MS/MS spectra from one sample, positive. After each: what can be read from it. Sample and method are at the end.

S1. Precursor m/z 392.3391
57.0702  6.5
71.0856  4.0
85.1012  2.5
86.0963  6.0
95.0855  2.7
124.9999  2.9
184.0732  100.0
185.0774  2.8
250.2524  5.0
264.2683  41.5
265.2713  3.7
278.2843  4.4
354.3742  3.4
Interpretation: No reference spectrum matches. No formula scored well. Small ions: 86.0963 C5H12N+, 57.0702 C4H9+. Retention time: 845 s.

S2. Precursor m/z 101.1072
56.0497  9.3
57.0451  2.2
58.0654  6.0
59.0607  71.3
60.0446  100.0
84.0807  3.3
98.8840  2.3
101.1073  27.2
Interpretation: Ion C5H13N2+, likely [M+H]+ of C5H12N2; structure open. Much of the strong signal is not assigned to this ion. Retention time: 865 s.

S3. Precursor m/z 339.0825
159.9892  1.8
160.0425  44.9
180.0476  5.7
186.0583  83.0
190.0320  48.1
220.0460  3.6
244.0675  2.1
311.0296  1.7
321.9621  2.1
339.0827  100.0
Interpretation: Tentatively Pyochelin Methyl Ester, COC(=O)C1CSC(C2CSC(c3ccccc3O)=N2)N1C (C15H18N2O3S2, [M+H]+). Retention time: 862 s.
Ranked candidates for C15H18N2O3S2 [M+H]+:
  Pyochelin Methyl Ester, COC(=O)C1CSC(C2CSC(c3ccccc3O)=N2)N1C (0.53)
  Thiazostatin B, CN1C(C2CSC(c3ccccc3O)=N2)SCC1(C)C(=O)O (0.22)
  something else (0.25)
Annotated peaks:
  m/z 339.0827 C15H19N2O3S2+ (precursor)
  m/z 220.0460 C8H14NO2S2+
  m/z 190.0320 C10H8NOS+
  m/z 186.0583 C8H12NO2S+
  m/z 180.0476 C9H10NOS+
  m/z 160.0425 C6H10NO2S+

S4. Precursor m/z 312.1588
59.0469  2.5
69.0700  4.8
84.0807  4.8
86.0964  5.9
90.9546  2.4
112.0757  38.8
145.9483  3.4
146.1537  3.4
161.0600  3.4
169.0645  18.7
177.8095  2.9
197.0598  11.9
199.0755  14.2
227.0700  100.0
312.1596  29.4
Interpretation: Likely Piperettine, O=C(C=CC=CC=Cc1ccc2c(c1)OCO2)N1CCCCC1 (C19H21NO3, [M+H]+). Retention time: 853 s.
Ranked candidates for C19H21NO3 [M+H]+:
  Piperettine, O=C(C=CC=CC=Cc1ccc2c(c1)OCO2)N1CCCCC1 (0.70)
  something else (0.30)
Annotated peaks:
  m/z 312.1596 C19H22NO3+ (precursor)
  m/z 227.0700 C14H11O3+ (piece *C(=O)C=CC=CC=Cc1ccc2c(c1)OCO2)
  m/z 199.0755 C13H11O2+ (piece *C=CC=CC=Cc1ccc2c(c1)OCO2)
  m/z 197.0598 C13H9O2+
  m/z 169.0645 C12H9O+
  m/z 112.0757 C6H10NO+ (piece *C(=O)N1CCCCC1)
  m/z 86.0964 C5H12N+ (piece *N1CCCCC1)
  m/z 84.0807 C5H10N+ tetrahydropyridinium (piperidine type)
  m/z 69.0700 C5H9+

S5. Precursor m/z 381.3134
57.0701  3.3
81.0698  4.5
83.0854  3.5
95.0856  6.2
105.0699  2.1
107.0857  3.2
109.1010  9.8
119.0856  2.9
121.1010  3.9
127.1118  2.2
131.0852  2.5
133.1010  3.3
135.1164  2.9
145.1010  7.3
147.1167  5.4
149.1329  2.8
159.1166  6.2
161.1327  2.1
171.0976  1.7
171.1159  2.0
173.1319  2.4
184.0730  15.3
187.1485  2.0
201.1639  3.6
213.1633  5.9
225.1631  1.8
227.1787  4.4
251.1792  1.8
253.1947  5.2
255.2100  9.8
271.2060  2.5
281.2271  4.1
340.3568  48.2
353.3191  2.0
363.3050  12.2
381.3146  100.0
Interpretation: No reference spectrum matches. No formula scored well. Small ions: 159.1166 C12H15+, 149.1329 C11H17+, 147.1167 C11H15+, 145.1010 C11H13+, 135.1164 C10H15+, 133.1010 C10H13+, 131.0852 C10H11+, 121.1010 C9H13+, 119.0856 C9H11+, 109.1010 C8H13+, 107.0857 C8H11+, 95.0856 C7H11+, 83.0854 C6H11+, 81.0698 C6H9+, 57.0701 C4H9+. Retention time: 842 s.

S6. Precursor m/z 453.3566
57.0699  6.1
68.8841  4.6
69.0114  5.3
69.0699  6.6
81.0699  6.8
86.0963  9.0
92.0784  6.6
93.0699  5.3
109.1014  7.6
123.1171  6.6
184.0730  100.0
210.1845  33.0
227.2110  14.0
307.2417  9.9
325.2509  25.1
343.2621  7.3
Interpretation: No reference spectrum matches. No formula scored well. Small ions: 123.1171 C9H15+, 109.1014 C8H13+, 93.0699 C7H9+, 86.0963 C5H12N+, 81.0699 C6H9+, 69.0699 C5H9+, 57.0699 C4H9+. Retention time: 844 s.

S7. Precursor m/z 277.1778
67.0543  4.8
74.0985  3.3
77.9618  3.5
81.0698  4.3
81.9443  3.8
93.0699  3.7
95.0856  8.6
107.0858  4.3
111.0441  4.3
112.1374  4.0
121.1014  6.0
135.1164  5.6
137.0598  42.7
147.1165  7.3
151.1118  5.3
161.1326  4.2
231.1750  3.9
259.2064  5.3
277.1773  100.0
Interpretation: Tentative composition C15H26NaO3+. Another ion of the same compound would help confirm this. Retention time: 850 s.
Annotated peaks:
  m/z 277.1773 C15H26NaO3+ (precursor)
  m/z 161.1326 C12H17+
  m/z 151.1118 C10H15O+
  m/z 147.1165 C11H15+
  m/z 137.0598 C8H9O2+
  m/z 135.1164 C10H15+
  m/z 121.1014 C9H13+
  m/z 111.0441 C6H7O2+
  m/z 107.0858 C8H11+
  m/z 95.0856 C7H11+
  m/z 93.0699 C7H9+
  m/z 81.0698 C6H9+
  m/z 67.0543 C5H7+

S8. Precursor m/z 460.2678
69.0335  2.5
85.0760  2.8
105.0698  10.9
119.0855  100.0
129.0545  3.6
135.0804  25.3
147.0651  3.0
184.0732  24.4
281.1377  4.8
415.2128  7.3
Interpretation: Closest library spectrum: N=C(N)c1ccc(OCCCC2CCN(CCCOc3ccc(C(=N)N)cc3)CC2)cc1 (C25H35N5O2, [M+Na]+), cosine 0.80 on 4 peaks; too weak to name it. Tentative formulas, best first: C26H38NO6+ (score 0.30, explains 91%). Small ions: 135.0804 C9H11O+, 119.0855 C9H11+, 105.0698 C8H9+. Retention time: 843 s.

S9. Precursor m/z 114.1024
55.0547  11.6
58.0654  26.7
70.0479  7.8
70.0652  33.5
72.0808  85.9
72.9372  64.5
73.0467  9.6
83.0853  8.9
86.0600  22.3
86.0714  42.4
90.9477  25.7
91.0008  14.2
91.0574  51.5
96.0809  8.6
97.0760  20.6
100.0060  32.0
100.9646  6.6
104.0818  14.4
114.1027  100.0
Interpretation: Ion C5H12N3+, likely [M+H]+ of C5H11N3; structure open. Retention time: 865 s.

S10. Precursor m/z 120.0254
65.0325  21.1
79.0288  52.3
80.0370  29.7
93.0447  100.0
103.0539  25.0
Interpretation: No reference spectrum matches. No formula scored well. Retention time: 855 s.

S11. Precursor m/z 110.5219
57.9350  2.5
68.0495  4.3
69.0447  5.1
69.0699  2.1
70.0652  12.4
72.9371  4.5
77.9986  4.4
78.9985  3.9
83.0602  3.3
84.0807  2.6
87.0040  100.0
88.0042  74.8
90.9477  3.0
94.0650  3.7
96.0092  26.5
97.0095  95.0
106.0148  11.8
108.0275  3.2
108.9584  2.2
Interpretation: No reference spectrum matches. No formula scored well. Retention time: 853 s.

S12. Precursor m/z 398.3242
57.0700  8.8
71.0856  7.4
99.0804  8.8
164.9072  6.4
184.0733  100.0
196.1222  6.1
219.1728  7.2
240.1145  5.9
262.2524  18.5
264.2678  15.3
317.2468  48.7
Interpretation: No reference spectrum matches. No formula scored well. Small ions: 99.0804 C6H11O+, 71.0856 C5H11+, 57.0700 C4H9+. Retention time: 860 s.

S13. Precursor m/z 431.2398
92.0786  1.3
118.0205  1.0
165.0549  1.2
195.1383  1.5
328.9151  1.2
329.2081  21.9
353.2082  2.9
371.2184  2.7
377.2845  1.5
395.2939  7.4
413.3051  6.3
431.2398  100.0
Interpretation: Tentative composition C23H36NaO6+. Retention time: 850 s.
Annotated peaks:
  m/z 431.2398 C23H36NaO6+ (precursor)
  m/z 371.2184 C21H32NaO4+ loss of C2H4O2
  m/z 353.2082 C21H30NaO3+ loss of C2H6O3
  m/z 329.2081 C19H30NaO3+
  m/z 195.1383 C12H19O2+
  m/z 165.0549 C9H9O3+

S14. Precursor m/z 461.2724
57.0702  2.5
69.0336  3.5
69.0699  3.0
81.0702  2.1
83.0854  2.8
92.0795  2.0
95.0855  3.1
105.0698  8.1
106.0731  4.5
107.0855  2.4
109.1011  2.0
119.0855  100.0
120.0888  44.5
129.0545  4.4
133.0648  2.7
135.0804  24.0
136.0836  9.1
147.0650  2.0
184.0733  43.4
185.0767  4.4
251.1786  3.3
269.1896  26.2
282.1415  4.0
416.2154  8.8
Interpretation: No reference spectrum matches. No formula scored well. Small ions: 135.0804 C9H11O+, 119.0855 C9H11+, 105.0698 C8H9+. Retention time: 845 s.

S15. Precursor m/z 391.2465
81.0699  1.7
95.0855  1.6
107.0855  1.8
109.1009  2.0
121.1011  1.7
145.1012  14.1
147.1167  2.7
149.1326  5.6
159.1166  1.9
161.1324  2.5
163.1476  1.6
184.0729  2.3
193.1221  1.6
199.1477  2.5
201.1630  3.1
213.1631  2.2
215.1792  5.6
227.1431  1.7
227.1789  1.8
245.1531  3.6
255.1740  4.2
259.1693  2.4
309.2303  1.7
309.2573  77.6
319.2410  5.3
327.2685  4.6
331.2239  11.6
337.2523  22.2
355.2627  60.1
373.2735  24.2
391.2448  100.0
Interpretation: Ion C21H36NaO5+, likely [M+Na]+ of C21H36O5; structure open. Retention time: 849 s.

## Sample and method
Organism or sample type: Homo sapiens
This injection: method: LC-MS/MS positive, data-dependent MS2 setting IE1; extract: lyophilized; material: stool; treatment: omnivore diet
Data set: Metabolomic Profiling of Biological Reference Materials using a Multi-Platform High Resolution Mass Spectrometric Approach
Tags: Metabolomics, Biofluid
